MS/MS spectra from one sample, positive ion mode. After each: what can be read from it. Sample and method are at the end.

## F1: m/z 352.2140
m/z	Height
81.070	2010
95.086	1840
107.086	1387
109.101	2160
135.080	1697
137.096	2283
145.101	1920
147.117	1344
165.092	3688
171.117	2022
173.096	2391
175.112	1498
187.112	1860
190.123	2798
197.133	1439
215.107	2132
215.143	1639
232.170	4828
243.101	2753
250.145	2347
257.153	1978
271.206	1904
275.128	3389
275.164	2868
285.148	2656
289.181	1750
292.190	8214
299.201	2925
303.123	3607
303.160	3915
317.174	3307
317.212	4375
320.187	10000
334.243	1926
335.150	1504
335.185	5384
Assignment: Best ion formula, uncertain: C19H30NO5+. This ion alone may not settle the call. Confidence 0.59. RT 5.2 min.

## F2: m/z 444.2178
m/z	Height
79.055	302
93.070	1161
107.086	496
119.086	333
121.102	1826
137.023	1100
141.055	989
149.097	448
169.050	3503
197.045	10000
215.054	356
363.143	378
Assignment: Best ion formula, uncertain: C28H30NO4+. This scan alone may not settle the call. Much of the strong signal is not assigned to this ion. RT 5.5 min.

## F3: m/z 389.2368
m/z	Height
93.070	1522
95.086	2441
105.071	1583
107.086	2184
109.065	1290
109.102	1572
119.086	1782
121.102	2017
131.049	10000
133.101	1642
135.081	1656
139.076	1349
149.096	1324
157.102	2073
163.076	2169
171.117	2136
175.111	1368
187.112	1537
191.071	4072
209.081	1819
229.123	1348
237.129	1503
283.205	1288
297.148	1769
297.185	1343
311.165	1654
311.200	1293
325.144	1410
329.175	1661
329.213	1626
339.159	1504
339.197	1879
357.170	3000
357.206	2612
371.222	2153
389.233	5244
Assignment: Fragments with one fitting formula: 171.117 C13H15+, 157.102 C12H13+, 133.101 C10H13+, 121.102 C9H13+, 119.086 C9H11+, 107.086 C8H11+, 105.071 C8H9+, 95.086 C7H11+. RT 5.4 min.

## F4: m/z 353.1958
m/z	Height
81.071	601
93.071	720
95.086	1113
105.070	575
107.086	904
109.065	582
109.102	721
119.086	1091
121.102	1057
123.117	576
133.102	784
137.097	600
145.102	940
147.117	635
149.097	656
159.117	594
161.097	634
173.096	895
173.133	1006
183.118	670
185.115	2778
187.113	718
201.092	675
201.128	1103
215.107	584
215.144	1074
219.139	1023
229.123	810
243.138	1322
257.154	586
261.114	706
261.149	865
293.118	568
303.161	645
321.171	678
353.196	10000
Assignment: Precursor loses CH4O to 321.171, C6H12O6 to 173.133. Likely formula C19H28O6 ([M+H]+, ion C19H29O6+). This scan alone may not settle the call. Confidence 0.82. RT 5.3 min.

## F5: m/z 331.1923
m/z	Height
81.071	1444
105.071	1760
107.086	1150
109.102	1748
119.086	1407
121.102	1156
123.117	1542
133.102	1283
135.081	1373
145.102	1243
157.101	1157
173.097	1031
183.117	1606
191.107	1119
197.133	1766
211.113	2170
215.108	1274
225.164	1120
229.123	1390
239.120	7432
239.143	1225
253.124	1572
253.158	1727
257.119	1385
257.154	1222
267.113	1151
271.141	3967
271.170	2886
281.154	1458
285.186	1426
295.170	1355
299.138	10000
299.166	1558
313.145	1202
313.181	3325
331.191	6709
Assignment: Precursor loses CH4O to 299.166. Assigned ions: 313.181 C20H25O3+, 271.170 C18H23O2+, 211.113 C15H15O+, 197.133 C15H17+, 109.102 C8H13+, 105.071 C8H9+. The ion is C20H27O4+. Confidence 1.00. RT 5.5 min.

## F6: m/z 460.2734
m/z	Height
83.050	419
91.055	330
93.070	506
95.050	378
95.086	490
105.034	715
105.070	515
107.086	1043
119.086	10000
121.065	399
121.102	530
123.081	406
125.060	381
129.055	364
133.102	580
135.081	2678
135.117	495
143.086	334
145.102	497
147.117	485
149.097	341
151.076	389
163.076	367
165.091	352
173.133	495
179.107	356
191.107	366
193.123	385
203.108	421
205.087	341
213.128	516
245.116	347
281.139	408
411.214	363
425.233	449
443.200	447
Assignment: Formula candidates: C23H42NO6S+ (92% of fragment height). Under C23H42NO6S+: peaks explained: 135.081 C9H11O+, 119.086 C9H11+, 107.086 C8H11+, 105.034 C7H5O+. RT 5.3 min.

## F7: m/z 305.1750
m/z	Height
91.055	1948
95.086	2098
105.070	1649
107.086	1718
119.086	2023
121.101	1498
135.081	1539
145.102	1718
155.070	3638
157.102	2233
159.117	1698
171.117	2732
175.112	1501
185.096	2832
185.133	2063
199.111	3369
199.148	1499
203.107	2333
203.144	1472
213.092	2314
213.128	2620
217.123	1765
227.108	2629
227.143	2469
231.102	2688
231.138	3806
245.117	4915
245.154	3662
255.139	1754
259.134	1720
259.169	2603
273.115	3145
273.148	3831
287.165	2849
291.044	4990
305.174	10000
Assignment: Precursor loses H2O to 287.165, C2H6O to 259.134, C2H4O2 to 245.154, C6H10O4 to 159.117. Assigned ions: 287.165 C18H23O3+, 245.154 C16H21O2+, 245.117 C15H17O3+, 231.138 C15H19O2+, 199.111 C14H15O+, 155.070 C8H11O3+. The ion is C18H25O4+. Confidence 0.97. RT 5.2 min.

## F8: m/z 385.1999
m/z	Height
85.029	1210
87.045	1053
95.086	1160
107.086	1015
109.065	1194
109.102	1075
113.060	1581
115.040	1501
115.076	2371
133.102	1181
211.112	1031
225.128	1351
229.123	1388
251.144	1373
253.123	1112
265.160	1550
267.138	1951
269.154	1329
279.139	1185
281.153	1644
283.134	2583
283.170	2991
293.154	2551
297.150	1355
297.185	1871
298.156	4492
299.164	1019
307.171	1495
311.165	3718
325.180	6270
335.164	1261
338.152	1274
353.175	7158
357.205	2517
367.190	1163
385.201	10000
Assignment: Precursor loses H2O to 367.190, CO to 357.205, CH4O to 353.175, C2H4O2 to 325.180. Best ion formula, uncertain: C23H29O5+. This scan alone may not settle the call. Confidence 0.78. RT 5.6 min.

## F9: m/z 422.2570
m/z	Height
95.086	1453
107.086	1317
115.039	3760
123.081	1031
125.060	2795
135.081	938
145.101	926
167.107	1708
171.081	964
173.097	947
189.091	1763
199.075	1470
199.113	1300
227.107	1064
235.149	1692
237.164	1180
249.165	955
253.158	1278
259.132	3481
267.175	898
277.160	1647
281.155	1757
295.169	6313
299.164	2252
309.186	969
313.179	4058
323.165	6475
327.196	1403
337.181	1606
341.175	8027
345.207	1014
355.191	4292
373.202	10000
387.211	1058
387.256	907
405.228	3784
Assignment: Fragments with one fitting formula: 145.101 C11H13+, 115.039 C5H7O3+, 107.086 C8H11+, 95.086 C7H11+. RT 5.4 min.

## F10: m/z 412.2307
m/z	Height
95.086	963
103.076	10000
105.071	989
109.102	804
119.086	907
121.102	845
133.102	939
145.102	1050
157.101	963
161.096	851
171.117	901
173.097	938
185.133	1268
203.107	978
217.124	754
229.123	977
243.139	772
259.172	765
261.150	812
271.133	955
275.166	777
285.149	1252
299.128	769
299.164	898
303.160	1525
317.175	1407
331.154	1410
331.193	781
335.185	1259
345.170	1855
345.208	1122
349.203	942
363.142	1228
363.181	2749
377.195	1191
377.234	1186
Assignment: Precursor loses H2O + NH3 to 377.195. Likely formula C21H30O7 ([M+NH4]+, ion C21H34NO7+). This scan alone may not settle the call. Confidence 0.78. RT 5.2 min.

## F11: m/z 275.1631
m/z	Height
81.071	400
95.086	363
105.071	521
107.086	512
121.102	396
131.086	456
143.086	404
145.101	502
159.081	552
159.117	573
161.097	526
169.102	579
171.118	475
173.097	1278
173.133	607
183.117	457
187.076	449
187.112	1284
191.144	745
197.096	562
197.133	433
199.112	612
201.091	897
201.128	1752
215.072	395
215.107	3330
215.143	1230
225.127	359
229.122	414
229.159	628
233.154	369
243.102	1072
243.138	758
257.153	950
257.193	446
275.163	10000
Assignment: Precursor loses H2O to 257.153, CH4O to 243.138, CH2O2 to 229.159, C2H4O2 to 215.143. Formula candidates: C17H23O3+ (78% of fragment height). Under C17H23O3+: assigned ions: 215.107 C14H15O2+, 201.128 C14H17O+. RT 5.2 min.

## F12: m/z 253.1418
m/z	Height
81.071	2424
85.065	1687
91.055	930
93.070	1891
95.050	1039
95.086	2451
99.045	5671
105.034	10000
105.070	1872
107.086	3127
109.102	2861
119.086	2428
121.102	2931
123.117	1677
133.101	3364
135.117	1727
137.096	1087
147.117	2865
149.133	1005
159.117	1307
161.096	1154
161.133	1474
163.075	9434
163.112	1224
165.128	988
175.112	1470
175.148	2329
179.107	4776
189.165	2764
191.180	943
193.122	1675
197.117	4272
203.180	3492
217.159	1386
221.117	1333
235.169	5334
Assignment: Precursor loses CH4O to 221.117, C2H4O2 to 193.122. Likely formula C14H20O4 ([M+H]+, ion C14H21O4+). This scan alone may not settle the call. Confidence 0.76. RT 5.3 min.

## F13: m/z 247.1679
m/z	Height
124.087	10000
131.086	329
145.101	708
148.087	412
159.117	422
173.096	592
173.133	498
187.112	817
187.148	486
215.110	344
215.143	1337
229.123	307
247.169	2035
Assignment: Precursor loses CH4O to 215.143. Main product ions: 215.143 C15H19O+, 187.112 C13H15O+, 145.101 C11H13+. The ion is C16H23O2+. RT 5.2 min.

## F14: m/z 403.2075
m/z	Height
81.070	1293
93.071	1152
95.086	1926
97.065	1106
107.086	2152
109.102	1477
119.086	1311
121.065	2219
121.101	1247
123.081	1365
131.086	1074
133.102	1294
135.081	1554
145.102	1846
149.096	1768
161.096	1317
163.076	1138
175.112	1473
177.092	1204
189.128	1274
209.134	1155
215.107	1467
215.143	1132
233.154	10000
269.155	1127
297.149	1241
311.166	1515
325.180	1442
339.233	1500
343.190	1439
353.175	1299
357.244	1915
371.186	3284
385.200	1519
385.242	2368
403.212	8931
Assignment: Precursor loses H2O to 385.200. Peaks explained: 371.186 C20H28NaO5+, 233.154 C15H21O2+. Likely formula C21H32O6 ([M+Na]+, ion C21H32NaO6+). Confidence 0.81. RT 5.4 min.

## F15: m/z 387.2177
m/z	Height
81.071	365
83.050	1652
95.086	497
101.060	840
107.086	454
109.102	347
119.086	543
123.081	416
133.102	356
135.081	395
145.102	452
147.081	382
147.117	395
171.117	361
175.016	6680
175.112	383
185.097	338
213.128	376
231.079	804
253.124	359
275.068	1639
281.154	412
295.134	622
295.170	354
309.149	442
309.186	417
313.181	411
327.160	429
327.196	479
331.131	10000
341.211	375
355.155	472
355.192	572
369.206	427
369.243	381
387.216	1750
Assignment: Main product ions: 355.192 C22H27O4+, 119.086 C9H11+, 101.060 C5H9O2+, 83.050 C5H7O+. Best ion formula, uncertain: C23H31O5+. Much of the strong signal is not assigned to this ion. RT 5.2 min.

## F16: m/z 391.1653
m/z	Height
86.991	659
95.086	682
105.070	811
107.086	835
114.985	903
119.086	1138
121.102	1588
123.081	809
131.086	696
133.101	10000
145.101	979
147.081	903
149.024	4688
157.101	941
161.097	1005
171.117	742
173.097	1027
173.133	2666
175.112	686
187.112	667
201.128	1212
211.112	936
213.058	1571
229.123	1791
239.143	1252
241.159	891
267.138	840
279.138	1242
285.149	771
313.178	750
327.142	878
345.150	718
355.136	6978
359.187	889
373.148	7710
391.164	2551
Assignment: Likely formula C20H29ClO4 ([M+Na]+, ion C20H29ClNaO4+). This scan alone may not settle the call. Confidence 0.89. RT 5.1 min.

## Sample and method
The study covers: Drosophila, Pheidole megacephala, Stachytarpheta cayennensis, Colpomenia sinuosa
Acquired on: Q Exactive
This injection: extract: methanol (100%); method: C18 reverse phase, positive mode, Q Exactive; material: seawater dissolved organic matter; latitude and longitude as deposited: 21.63 N, 158.04 W
Title: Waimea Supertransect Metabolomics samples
